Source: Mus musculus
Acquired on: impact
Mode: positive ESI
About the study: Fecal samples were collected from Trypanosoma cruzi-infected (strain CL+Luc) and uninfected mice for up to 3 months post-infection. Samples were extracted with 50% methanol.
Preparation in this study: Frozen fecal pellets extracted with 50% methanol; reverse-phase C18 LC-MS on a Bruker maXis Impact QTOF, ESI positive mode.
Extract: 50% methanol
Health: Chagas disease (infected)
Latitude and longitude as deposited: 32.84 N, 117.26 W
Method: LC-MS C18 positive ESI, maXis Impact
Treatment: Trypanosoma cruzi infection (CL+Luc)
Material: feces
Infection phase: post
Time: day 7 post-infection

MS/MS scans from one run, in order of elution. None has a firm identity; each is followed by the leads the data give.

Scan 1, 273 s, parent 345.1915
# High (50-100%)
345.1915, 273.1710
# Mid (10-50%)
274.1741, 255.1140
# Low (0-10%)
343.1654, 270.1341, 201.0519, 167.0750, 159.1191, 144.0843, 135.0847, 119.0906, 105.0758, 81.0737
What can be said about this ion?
Best ion formula, uncertain: C15H30NaO7+. This scan alone may not settle the call. (p = 0.72).
Ranked candidates for C15H30O7 [M+Na]+: CCCCOCCOCCOCCOCCOCCC(=O)O 0.31; CC(O)COC(C)COC(C)COC(C)COCCC(=O)O 0.05; not listed 0.64
Fragment ions: 159.1191 C12H15+; 345.1915 C15H30NaO7+ precursor

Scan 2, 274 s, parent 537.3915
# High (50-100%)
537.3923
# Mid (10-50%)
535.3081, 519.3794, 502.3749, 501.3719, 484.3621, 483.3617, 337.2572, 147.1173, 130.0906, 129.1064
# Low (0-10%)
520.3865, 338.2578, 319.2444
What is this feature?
Tentatively Lys-CA, CC(CCC(=O)NC(CCCCN)C(=O)O)C1CCC2C3C(O)CC4CC(O)CCC4(C)C3CC(O)C12C (C30H52N2O6, [M+H]+). (p = 0.54).
Ranked candidates for C30H52N2O6 [M+H]+: Lys-CA, CC(CCC(=O)NC(CCCCN)C(=O)O)C1CCC2C3C(O)CC4CC(O)CCC4(C)C3CC(O)C12C 0.54; not listed 0.46
Fragment ions: 147.1173 C11H15+; 483.3617 C30H47N2O3+; 501.3719 C30H49N2O4+; 519.3794 C30H51N2O5+; 537.3923 C30H53N2O6+ precursor

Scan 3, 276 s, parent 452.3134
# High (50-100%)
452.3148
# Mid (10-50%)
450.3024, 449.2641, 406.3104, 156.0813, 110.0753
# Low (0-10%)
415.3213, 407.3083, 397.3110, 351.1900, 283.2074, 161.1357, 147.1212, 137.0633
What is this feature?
Best ion formula, uncertain: C24H42N3O5+.

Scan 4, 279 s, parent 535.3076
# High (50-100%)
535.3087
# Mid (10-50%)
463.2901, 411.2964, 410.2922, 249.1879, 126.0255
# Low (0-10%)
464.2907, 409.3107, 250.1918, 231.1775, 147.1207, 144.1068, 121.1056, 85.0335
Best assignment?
Best ion formula, uncertain: C25H47N2O8S+. (p = 0.64).
Ranked candidates for C25H46N2O8S [M+H]+: C[N+](C)(C)CC(CC(=O)[O-])OC(=O)CCCCCCCC=CCCCCCC(=O)NCCS(=O)(=O)O (in silico) 0.22; not listed 0.78
Fragment ions: 147.1207 C8H19S+; 463.2901 C22H43N2O6S+; 535.3087 C25H47N2O8S+ precursor

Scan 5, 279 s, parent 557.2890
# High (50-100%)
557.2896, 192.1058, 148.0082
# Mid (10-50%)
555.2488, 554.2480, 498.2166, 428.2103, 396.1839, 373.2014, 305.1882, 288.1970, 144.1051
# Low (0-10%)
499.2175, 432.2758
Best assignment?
C25H46N2NaO8S+; most likely C25H46N2O8S as [M+Na]+. No structure assigned. Another ion of the same compound would help confirm this. (p = 0.70).
Fragment ions: 148.0082 C4H6NO3S+; 192.1058 C8H18NO2S+; 396.1839 C18H31NNaO5S+; 498.2166 C22H37NNaO8S+; 557.2896 C25H46N2NaO8S+ precursor

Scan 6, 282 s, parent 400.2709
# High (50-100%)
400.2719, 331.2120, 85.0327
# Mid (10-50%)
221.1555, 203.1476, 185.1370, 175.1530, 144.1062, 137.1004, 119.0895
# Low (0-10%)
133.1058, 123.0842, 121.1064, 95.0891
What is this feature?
Composition C21H38NO6+; not identified further.

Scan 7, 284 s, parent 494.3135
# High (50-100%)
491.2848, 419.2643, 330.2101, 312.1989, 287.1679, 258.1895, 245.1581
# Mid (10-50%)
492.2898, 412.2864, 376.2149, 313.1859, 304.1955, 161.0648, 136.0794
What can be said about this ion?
Best ion formula, uncertain: C27H44NO7+. This spectrum alone may not be enough to confirm it.

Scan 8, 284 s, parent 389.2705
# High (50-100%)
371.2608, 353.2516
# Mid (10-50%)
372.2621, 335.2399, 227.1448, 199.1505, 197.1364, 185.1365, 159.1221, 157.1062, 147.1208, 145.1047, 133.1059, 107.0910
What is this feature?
Composition C24H37O4+; not identified further. This scan alone may not settle the call. Much of the strong signal is not assigned to this ion.

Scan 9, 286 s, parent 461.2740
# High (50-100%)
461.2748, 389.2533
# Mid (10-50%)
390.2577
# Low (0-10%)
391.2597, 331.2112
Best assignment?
C21H42NaO9+; most likely C21H42O9 as [M+Na]+. No structure assigned. (p = 0.78).
Ranked candidates for C21H42O9 [M+Na]+: CC(O)COC(C)COC(C)COC(C)COC(C)COC(C)COCCC(=O)O 0.24; CC(O)COC(C)COC(C)COC(C)COC(C)COC(C)COC(C)C(=O)O (in silico) 0.11; not listed 0.65

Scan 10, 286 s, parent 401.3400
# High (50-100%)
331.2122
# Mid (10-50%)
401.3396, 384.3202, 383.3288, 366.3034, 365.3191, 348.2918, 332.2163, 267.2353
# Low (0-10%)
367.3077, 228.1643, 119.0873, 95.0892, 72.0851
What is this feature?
C22H45N2O4+; most likely C22H44N2O4 as [M+H]+. No structure assigned.

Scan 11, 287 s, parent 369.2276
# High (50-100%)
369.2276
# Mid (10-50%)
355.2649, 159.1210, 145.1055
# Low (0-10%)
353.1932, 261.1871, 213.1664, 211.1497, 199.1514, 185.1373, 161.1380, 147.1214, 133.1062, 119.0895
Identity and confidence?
Composition C18H34NaO6+; not identified further. Another ion of the same compound would help confirm this.

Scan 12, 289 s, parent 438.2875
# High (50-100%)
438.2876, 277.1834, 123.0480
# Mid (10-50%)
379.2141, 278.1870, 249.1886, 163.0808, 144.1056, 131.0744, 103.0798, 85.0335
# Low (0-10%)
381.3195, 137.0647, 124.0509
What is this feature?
Best ion formula, uncertain: C24H40NO6+. This scan alone may not settle the call.

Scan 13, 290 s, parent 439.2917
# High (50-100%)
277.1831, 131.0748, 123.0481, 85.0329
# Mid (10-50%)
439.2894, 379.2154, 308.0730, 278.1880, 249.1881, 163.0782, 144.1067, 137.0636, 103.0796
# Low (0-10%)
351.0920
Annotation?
Best ion formula, uncertain: C21H43O9+. Another ion of the same compound would help confirm this. Much of the strong signal is not assigned to this ion.

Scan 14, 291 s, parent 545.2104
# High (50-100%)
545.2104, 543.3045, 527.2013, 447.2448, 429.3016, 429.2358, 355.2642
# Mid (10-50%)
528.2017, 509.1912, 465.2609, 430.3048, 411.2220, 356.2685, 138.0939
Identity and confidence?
Neutral losses: H2O to 527.2013, 2 H2O to 509.1912. Formula: undetermined. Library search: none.

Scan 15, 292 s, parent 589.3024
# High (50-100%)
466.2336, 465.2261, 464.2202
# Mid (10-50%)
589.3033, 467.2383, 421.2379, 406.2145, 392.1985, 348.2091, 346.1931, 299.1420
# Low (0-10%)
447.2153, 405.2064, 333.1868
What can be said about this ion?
C33H41N4O6+; most likely C33H40N4O6 as [M+H]+. No structure assigned. (p = 0.87).
Ranked candidates for C33H40N4O6 [M+H]+: CC=C1C(=CC2=NC(=Cc3[nH]c(CC4NC(=O)C(CC)=C4C)c(C)c3CCC(=O)O)C(CCC(=O)O)=C2C)NC(=O)C1C (in silico) 0.13; not listed 0.87
Fragment ions: 299.1420 C17H19N2O3+; 333.1868 C23H25O2+; 346.1931 C22H24N3O+; 348.2091 C22H26N3O+; 392.1985 C23H26N3O3+; 406.2145 C24H28N3O3+; 447.2153 C28H31O5+; 464.2202 C26H30N3O5+; 465.2261 C28H33O6+; 466.2336 C26H32N3O5+; 589.3033 C33H41N4O6+ precursor

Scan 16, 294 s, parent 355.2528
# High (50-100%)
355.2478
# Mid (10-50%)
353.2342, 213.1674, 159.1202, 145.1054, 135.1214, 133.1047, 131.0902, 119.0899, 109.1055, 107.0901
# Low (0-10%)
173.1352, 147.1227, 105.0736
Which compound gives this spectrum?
Best ion formula, uncertain: C20H35O5+.

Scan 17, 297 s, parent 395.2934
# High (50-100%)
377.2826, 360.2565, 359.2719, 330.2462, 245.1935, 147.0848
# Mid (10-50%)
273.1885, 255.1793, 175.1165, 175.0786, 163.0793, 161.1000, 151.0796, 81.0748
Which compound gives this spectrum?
Composition C22H39N2O4+; not identified further. This scan alone may not settle the call. Much of the strong signal is not assigned to this ion.

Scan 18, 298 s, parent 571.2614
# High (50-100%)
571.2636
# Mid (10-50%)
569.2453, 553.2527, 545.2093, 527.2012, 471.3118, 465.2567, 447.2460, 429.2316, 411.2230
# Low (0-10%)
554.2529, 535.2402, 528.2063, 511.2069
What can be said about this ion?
Neutral losses: H2O to 553.2527, 2 H2O to 535.2402. Formula: undetermined. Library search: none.

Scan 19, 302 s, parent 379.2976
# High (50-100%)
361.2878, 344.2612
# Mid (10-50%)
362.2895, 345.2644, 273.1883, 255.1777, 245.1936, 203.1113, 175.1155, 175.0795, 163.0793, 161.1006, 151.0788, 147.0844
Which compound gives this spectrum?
Best ion formula, uncertain: C22H39N2O3+. This scan alone may not settle the call. Much of the strong signal is not assigned to this ion.

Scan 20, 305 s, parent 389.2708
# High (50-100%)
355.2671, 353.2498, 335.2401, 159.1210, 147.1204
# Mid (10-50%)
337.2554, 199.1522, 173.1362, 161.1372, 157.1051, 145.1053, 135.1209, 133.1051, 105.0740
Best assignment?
Composition C24H37O4+; not identified further. Much of the strong signal is not assigned to this ion.

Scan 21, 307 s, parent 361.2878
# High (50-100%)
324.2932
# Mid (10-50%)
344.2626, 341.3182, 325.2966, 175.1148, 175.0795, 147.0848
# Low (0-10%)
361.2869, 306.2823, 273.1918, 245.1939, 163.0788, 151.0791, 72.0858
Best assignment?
Best ion formula, uncertain: C22H37N2O2+. This scan alone may not settle the call. Much of the strong signal is not assigned to this ion.

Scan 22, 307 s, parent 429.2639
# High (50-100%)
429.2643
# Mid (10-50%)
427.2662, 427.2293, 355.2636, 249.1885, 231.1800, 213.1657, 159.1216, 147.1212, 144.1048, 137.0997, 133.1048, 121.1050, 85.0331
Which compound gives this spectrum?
Best ion formula, uncertain: C24H38NaO5+.

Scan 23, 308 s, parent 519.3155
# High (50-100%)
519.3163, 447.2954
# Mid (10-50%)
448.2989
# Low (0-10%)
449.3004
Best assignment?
C24H48NaO10+; most likely C24H48O10 as [M+Na]+. No structure assigned. (p = 0.85).
Ranked candidates for C24H48O10 [M+Na]+: CC(O)COC(C)COC(C)COC(C)COC(C)COC(C)COC(C)COCCC(=O)O 0.22; CC(O)COC(C)COC(C)COC(C)COC(C)COC(C)COC(C)COC(C)C(=O)O (in silico) 0.04; CCCCCCCOCCOCCOCCOCCOCCOCCOCCOCCC(=O)O 0.03; CC(CO)OCC(C)OCC(C)OCC(C)OCC(C)OCC(C)OCC(C)OCCC(=O)O (in silico) 0.03; not listed 0.68

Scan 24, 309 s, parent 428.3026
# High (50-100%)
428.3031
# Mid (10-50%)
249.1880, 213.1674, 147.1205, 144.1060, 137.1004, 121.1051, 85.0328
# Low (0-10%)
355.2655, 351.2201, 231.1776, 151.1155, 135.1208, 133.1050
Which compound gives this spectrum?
Best ion formula, uncertain: C23H42NO6+. This scan alone may not settle the call.

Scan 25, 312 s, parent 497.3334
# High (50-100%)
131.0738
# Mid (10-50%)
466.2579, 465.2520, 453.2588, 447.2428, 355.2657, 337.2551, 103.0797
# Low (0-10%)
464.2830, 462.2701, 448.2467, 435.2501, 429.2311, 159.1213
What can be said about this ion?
Best ion formula, uncertain: C24H49O10+. Another ion of the same compound would help confirm this. Much of the strong signal is not assigned to this ion.

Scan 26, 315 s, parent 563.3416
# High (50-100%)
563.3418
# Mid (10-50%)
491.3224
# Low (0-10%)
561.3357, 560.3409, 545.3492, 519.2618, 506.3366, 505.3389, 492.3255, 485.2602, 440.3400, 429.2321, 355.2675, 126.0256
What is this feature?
Best ion formula, uncertain: C27H51N2O8S+. This scan alone may not settle the call. (p = 0.59).
Ranked candidates for C27H50N2O8S [M+H]+: C[N+](C)(C)CC(CC(=O)[O-])OC(=O)CCCCCCCC=CCCCCCCCC(=O)NCCS(=O)(=O)O (in silico) 0.12; not listed 0.88
Fragment ions: 440.3400 C25H46NO5+; 485.2602 C25H41O7S+; 491.3224 C24H47N2O6S+

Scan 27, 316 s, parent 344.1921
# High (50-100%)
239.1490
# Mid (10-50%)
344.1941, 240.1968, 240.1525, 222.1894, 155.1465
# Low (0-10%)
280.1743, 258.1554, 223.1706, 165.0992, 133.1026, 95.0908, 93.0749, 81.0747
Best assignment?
Best ion formula, uncertain: C13H30NO9+. This spectrum alone may not be enough to confirm it. (p = 0.52).
Fragment ions: 133.1026 C10H13+; 239.1490 C10H23O6+; 344.1941 C13H30NO9+ precursor

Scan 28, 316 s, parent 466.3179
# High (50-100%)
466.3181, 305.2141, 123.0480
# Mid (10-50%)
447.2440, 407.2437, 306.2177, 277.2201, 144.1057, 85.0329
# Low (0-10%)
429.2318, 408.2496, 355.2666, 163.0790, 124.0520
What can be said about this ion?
Composition C26H44NO6+; not identified further.

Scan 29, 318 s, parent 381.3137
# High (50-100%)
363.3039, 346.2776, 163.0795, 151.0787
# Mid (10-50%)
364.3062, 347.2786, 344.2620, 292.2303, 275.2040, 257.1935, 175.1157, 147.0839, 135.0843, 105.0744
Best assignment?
Best ion formula, uncertain: C22H41N2O3+. This scan alone may not settle the call. Much of the strong signal is not assigned to this ion.
